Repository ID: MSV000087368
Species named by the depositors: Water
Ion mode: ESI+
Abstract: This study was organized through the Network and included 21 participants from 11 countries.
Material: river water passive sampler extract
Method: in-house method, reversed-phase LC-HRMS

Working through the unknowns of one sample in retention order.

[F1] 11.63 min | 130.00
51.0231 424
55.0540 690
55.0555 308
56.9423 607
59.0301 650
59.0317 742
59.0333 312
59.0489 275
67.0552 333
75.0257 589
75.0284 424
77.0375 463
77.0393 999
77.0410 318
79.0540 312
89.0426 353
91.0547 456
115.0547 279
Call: No formula scored well. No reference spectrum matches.

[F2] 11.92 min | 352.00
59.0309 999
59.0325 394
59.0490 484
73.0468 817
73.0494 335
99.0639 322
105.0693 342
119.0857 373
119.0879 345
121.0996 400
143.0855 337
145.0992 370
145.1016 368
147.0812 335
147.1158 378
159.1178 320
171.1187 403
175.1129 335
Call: Small ions: 143.0855 C11H11+, 119.0857 C9H11+, 59.0490 C3H7O+. No formula scored well. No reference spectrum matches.

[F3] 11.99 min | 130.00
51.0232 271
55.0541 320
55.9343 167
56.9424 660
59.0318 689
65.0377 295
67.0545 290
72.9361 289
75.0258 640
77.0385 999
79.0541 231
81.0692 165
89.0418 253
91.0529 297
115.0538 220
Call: No formula scored well. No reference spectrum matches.

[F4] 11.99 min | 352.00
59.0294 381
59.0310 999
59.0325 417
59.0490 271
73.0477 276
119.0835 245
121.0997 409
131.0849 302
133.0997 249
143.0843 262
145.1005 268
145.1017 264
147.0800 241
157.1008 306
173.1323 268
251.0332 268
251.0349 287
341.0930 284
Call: Small ions: 59.0490 C3H7O+. No formula scored well. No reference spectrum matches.

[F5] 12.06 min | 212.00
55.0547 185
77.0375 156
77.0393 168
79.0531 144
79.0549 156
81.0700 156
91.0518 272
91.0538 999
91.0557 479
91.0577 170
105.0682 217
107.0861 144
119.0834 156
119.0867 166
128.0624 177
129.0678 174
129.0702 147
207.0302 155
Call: No formula scored well. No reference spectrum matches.

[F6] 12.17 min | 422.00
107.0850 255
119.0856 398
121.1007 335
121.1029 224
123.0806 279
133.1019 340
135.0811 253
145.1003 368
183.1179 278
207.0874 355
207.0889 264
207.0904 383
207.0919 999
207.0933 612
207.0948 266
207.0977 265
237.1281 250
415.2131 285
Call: Small ions: 123.0806 C8H11O+, 119.0856 C9H11+. No formula scored well. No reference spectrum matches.

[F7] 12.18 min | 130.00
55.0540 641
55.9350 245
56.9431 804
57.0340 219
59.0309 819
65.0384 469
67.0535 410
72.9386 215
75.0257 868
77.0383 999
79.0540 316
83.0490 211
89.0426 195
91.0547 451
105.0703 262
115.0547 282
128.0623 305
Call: No formula scored well. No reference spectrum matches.

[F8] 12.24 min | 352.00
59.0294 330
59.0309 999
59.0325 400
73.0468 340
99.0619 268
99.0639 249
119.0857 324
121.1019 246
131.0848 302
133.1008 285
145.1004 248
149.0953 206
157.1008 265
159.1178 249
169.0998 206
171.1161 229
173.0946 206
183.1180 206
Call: Small ions: 119.0857 C9H11+. No formula scored well. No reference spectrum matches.

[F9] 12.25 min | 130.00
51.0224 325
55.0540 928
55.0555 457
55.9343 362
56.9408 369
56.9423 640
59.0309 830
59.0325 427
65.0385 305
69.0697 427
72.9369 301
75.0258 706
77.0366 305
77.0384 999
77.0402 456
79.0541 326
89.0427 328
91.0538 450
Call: No formula scored well. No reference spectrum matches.

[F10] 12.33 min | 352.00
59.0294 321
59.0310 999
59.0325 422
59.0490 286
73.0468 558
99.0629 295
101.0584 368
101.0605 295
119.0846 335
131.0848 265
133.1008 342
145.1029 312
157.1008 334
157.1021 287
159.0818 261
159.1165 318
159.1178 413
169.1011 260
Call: Small ions: 59.0490 C3H7O+. No formula scored well. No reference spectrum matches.

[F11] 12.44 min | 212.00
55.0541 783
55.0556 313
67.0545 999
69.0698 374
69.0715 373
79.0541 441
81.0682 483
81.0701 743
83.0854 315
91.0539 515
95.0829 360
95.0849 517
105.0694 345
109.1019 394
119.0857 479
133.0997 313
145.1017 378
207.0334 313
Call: No formula scored well. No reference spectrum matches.

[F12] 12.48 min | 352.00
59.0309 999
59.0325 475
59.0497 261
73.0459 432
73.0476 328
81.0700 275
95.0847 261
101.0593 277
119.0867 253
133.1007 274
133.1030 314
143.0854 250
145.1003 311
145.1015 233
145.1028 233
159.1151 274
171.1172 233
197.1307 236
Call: Small ions: 143.0854 C11H11+, 101.0593 C5H9O2+, 81.0700 C6H9+. No formula scored well. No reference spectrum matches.

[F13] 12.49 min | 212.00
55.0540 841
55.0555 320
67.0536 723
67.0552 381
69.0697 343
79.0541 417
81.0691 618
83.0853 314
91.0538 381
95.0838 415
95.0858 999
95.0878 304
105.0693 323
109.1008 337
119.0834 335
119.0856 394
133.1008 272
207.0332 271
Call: No formula scored well. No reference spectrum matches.

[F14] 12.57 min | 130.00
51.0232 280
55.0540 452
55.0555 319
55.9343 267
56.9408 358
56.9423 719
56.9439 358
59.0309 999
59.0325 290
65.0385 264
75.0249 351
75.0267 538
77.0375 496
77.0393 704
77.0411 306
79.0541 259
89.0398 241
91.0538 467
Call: No formula scored well. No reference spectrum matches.

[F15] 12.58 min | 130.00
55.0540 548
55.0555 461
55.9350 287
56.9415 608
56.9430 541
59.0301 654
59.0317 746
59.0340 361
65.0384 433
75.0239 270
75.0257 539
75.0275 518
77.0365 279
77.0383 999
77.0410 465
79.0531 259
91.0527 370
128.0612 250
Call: No formula scored well. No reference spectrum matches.

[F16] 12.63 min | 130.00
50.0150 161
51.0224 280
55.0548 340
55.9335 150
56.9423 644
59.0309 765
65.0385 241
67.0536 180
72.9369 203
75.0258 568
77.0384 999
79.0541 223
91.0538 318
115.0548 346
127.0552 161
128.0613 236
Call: No formula scored well. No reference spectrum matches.

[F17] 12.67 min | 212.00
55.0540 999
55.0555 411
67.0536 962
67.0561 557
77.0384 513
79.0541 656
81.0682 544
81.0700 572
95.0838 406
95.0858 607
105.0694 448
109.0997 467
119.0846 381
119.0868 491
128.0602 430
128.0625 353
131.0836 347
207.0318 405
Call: Small ions: 77.0384 C6H5+. No formula scored well. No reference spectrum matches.

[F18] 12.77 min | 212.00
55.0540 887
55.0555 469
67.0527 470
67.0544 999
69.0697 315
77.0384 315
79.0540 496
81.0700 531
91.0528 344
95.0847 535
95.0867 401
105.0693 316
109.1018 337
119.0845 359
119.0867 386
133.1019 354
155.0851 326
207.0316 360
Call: Small ions: 77.0384 C6H5+. No formula scored well. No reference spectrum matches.

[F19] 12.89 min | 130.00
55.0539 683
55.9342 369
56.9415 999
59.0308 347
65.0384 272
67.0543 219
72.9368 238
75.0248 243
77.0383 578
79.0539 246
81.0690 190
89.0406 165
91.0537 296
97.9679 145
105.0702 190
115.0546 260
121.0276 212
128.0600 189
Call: No formula scored well. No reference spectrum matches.

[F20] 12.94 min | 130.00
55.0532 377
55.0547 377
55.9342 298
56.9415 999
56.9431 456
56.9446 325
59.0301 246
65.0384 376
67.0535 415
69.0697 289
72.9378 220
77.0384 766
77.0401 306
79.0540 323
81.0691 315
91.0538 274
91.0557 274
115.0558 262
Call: No formula scored well. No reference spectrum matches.

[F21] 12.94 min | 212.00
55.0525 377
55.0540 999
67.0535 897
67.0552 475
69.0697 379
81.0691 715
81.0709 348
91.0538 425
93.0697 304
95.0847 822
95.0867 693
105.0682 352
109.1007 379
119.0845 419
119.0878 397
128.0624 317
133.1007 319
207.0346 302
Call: No formula scored well. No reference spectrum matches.

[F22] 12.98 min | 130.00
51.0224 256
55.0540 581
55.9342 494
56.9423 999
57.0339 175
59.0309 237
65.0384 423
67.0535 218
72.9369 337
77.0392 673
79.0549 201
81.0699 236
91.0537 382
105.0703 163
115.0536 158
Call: No formula scored well. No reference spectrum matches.

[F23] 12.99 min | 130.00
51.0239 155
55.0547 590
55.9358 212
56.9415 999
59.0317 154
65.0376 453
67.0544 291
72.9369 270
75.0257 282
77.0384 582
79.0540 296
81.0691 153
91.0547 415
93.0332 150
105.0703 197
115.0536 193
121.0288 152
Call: No formula scored well. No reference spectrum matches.

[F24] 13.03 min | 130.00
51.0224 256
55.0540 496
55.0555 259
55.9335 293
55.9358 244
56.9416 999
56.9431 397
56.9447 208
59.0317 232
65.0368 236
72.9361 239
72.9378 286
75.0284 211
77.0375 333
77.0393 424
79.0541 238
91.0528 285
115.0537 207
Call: No formula scored well. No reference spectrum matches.

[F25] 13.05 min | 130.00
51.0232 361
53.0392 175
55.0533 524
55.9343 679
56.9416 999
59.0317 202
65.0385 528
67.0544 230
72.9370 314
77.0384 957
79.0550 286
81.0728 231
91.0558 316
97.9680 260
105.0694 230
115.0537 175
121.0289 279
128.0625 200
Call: No formula scored well. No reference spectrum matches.
